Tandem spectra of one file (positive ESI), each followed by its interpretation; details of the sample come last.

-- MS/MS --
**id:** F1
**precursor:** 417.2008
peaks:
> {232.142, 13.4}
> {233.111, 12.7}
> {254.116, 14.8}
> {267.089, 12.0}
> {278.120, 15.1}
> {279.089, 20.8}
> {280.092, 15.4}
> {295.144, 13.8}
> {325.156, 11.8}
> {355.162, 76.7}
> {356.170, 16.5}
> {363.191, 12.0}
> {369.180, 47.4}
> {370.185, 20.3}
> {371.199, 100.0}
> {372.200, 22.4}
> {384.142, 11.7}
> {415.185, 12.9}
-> Tentative composition C22H29N2O6+. Elutes at 217 s.

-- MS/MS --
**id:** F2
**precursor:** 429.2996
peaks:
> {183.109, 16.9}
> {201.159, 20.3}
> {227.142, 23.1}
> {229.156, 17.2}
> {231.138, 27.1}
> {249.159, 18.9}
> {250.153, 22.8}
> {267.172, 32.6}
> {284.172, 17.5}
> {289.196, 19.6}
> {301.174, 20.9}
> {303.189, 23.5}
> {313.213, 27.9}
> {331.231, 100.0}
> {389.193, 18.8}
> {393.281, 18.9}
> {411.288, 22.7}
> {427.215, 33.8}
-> Tentative composition C27H41O4+. Much of the strong signal is not assigned to this ion. Elutes at 222 s.

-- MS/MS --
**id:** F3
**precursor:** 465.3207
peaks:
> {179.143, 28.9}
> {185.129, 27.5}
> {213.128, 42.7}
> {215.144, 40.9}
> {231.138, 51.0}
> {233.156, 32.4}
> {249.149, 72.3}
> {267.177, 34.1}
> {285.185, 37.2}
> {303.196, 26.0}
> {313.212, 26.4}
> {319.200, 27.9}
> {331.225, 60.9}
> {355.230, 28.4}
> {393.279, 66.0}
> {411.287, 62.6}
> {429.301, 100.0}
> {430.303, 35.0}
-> Tentatively Ecdysone, CC(C(O)CCC(C)(C)O)C1CCC2(O)C3=CC(=O)C4CC(O)C(O)CC4(C)C3CCC12C (C27H44O6, [M+H]+). Elutes at 222 s.

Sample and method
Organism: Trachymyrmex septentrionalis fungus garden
Mass spectrometer: maXis
This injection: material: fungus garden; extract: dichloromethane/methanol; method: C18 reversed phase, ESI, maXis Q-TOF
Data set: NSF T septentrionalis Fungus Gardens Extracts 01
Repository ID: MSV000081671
